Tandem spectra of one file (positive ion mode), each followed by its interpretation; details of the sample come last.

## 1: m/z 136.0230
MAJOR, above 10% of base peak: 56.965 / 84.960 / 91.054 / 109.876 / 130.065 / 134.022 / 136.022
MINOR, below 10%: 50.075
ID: No confident match or formula. Retention time: 2.3 min.

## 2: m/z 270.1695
MAJOR, above 10% of base peak: 107.049 [C7H7O+] / 228.063 / 229.066 / 252.159 [C14H22NO3+ (H2O lost)] / 270.169 [C14H24NO4+ precursor]
MINOR, below 10%: 84.081 [C5H10N+] / 161.012 / 206.154 [C13H20NO+ (CH2O2 + H2O lost)] / 231.076 / 234.149 [C14H20NO2+ (2 H2O lost)] / 253.163
ID: Likely formula C14H23NO4 ([M+H]+, ion C14H24NO4+). Retention time: 3.2 min.

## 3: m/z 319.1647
MAJOR, above 10% of base peak: 70.065 [C4H8N+] / 114.066 / 219.113 [C12H15N2O2+] / 319.165 [C17H23N2O4+ precursor]
MINOR, below 10%: 72.081 [C4H10N+] / 81.034 [C5H5O+] / 84.045 [C4H6NO+] / 84.081 [C5H10N+] / 86.097 [C5H12N+] / 116.071 / 119.060 [C7H7N2+] / 127.086 [C6H11N2O+] / 128.070 [C6H10NO2+] / 130.086 [C6H12NO2+] / 187.123 [C12H15N2+] / 212.863
ID: Ion formula probably C17H23N2O4+. This ion alone may not settle the call. Retention time: 2.2 min.

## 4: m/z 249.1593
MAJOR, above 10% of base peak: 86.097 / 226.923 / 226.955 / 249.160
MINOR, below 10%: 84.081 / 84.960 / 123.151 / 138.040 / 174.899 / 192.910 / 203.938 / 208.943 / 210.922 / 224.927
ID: Ion formula probably C14H21N2O2+. A better scan would help confirm this. Retention time: 2.1 min.

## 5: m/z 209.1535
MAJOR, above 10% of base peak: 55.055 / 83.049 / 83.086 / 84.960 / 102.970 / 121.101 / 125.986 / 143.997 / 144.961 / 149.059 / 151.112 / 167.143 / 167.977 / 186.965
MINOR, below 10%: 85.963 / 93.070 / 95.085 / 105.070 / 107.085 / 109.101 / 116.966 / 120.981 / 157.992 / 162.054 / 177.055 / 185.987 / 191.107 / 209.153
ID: Ion formula probably C13H21O2+. Much of the strong signal is not assigned to this ion. Retention time: 2.2 min.

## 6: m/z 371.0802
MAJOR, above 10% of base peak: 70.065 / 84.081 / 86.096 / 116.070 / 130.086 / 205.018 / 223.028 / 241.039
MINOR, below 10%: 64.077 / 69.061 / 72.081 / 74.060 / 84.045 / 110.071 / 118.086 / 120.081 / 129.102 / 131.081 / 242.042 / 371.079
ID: Ranked ion formulas (unconfirmed): C17H15N4O4S+ (score 0.60, explains 90%). The first would be C17H14N4O4S as [M+H]+. Assuming C17H15N4O4S+: fragment formulas: 223.028 C8H7N4O2S+, 205.018 C8H5N4OS+, 120.081 C8H10N+, 110.071 C5H8N3+, 84.045 C4H6NO+, 70.065 C4H8N+. Retention time: 2.6 min.

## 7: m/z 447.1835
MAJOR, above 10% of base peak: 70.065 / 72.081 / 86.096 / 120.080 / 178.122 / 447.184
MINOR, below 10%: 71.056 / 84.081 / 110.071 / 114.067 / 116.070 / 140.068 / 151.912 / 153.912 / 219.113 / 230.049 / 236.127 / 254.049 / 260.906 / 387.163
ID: Precursor loses C2H4O2 to 387.163. Small ions: 120.080 C8H10N+, 116.070 C5H10NO2+, 110.071 C5H8N3+, 86.096 C5H12N+, 84.081 C5H10N+, 72.081 C4H10N+, 70.065 C4H8N+. Retention time: 3.0 min.

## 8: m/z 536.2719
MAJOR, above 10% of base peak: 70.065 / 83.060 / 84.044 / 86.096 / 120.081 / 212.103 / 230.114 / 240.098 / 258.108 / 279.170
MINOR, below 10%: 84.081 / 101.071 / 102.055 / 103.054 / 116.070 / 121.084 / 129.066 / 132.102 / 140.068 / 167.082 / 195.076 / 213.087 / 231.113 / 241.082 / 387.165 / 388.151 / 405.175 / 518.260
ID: Small ions: 132.102 C6H14NO2+, 120.081 C8H10N+, 86.096 C5H12N+, 84.044 C4H6NO+, 83.060 C4H7N2+, 70.065 C4H8N+. Ranked ion formulas (unconfirmed): C25H38N5O8+ (score 0.18, explains 100%). Retention time: 3.0 min.

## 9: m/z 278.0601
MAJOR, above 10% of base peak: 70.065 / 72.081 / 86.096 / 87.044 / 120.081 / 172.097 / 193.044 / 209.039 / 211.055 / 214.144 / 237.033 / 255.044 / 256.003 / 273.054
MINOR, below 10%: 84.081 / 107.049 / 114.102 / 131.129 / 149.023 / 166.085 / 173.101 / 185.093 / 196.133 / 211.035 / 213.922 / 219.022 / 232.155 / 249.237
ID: Small ions: 120.081 C8H10N+, 72.081 C4H10N+, 70.065 C4H8N+. Ranked ion formulas (unconfirmed): C10H17NO4PS+ (score 0.21, explains 66%). Retention time: 2.6 min.

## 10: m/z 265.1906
MAJOR, above 10% of base peak: 55.055 [C4H7+] / 101.060 [C5H9O2+] / 165.139 [C10H17N2+] / 265.191 [C15H25N2O2+ precursor]
MINOR, below 10%: 56.922 / 70.066 [C4H8N+] / 83.049 [C5H7O+] / 84.081 [C5H10N+] / 109.076 [C6H9N2+] / 118.140 / 120.080 [C8H10N+] / 122.071 / 131.958 / 164.145 / 164.949 / 195.113 [C10H15N2O2+ (C5H10 lost)]
ID: Ion formula probably C15H25N2O2+. Retention time: 3.1 min.

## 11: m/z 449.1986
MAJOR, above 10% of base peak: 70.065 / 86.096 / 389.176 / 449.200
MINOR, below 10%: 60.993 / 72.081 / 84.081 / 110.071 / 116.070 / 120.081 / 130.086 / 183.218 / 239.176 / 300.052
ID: Small ions: 130.086 C6H12NO2+, 120.081 C8H10N+, 116.070 C5H10NO2+, 110.071 C5H8N3+, 86.096 C5H12N+, 84.081 C5H10N+, 72.081 C4H10N+, 70.065 C4H8N+. Ranked ion formulas (unconfirmed): C16H29N6O9+ (score 0.10, explains 85%); C26H30N2O3P+ (score 0.08, explains 84%). Retention time: 2.9 min.

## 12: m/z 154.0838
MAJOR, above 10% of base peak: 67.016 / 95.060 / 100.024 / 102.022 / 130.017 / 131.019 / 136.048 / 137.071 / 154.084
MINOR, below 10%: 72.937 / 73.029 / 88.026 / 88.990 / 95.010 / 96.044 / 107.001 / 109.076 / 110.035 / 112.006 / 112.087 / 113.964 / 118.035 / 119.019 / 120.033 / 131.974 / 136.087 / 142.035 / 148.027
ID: Ion formula C6H13NNaO2+; adduct and structure open. This ion alone may not settle the call. Retention time: 0.3 min.

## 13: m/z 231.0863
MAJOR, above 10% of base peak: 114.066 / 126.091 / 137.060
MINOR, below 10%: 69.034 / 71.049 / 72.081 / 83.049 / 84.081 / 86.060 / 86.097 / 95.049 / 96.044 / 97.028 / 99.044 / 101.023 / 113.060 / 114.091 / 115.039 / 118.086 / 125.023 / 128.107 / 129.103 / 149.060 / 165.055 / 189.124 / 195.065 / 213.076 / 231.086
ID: Small ions: 126.091 C7H12NO+, 115.039 C5H7O3+, 114.066 C4H8N3O+, 101.023 C4H5O3+, 96.044 C5H6NO+, 84.081 C5H10N+. Retention time: 0.5 min.

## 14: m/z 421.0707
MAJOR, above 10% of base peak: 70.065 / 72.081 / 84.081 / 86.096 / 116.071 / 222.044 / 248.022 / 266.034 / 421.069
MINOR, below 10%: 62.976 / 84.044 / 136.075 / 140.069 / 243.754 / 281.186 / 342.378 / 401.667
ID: Small ions: 116.071 C5H10NO2+, 86.096 C5H12N+, 84.081 C5H10N+, 84.044 C4H6NO+, 72.081 C4H10N+, 70.065 C4H8N+. Ranked ion formulas (unconfirmed): C18H17N2O8S+ (score 0.12, explains 77%). Retention time: 2.4 min.

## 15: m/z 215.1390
MAJOR, above 10% of base peak: 70.065 [C4H8N+] / 72.081 [C4H10N+] / 174.991 / 193.002 / 215.139 [C10H19N2O3+ precursor]
MINOR, below 10%: 56.965 / 71.069 / 73.084 / 82.065 / 84.081 / 84.960 / 86.097 / 113.964 / 114.066 / 116.071 / 133.076 / 137.071 [C7H9N2O+ (C3H10O2 lost)] / 151.087 / 152.071 / 156.981 / 161.071 / 167.081 / 169.134 [C9H17N2O+ (CH2O2 lost)] / 179.082 / 180.066 / 196.109 / 197.092 / 198.076
ID: Likely formula C10H18N2O3 ([M+H]+, ion C10H19N2O3+). Likely class: Carboxylic acids and derivatives. A better scan would help confirm this. Retention time: 0.4 min.
Ranked candidates for C10H18N2O3 [M+H]+: H-Pro-Val-OH, CC(C)C(NC(=O)C1CCCN1)C(=O)O, p=0.17; none of these, p=0.83

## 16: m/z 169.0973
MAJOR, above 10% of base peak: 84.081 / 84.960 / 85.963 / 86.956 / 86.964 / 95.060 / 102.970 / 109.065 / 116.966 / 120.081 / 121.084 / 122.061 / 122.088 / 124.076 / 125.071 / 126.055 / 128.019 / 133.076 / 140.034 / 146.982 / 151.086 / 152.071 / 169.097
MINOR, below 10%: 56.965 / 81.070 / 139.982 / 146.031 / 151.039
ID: Likely formula C8H12N2O2 ([M+H]+, ion C8H13N2O2+). Retention time: 0.5 min.

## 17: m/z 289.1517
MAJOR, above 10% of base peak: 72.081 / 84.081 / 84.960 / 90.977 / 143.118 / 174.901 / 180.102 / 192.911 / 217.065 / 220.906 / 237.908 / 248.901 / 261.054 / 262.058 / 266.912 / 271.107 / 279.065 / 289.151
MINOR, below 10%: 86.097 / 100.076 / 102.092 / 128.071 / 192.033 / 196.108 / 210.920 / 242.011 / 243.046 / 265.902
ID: Small ions: 143.118 C7H15N2O+, 128.071 C6H10NO2+, 102.092 C5H12NO+, 100.076 C5H10NO+, 86.097 C5H12N+, 84.081 C5H10N+, 72.081 C4H10N+. Retention time: 0.9 min.

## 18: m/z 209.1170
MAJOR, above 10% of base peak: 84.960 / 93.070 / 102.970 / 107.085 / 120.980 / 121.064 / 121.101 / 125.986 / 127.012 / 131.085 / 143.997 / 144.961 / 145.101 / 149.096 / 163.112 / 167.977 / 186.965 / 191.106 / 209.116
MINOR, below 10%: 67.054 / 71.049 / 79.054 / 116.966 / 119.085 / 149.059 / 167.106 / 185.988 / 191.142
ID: Ion formula C12H17O3+; adduct and structure open. A better scan would help confirm this. Much of the strong signal is not assigned to this ion. Retention time: 2.5 min.

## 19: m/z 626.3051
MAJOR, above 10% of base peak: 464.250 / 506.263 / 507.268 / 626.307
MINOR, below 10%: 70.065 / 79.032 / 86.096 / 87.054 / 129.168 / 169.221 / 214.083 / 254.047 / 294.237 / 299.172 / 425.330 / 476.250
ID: Small ions: 86.096 C5H12N+, 70.065 C4H8N+. Retention time: 2.8 min.

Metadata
Organism or sample type: Mus musculus
Acquired on: Q Exactive
Preparation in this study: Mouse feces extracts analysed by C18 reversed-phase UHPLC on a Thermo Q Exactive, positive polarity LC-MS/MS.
Material: feces
Medium: normal chow diet
Genotype: Fpr1 knockout
Study: SEED - Fpr1
Keywords: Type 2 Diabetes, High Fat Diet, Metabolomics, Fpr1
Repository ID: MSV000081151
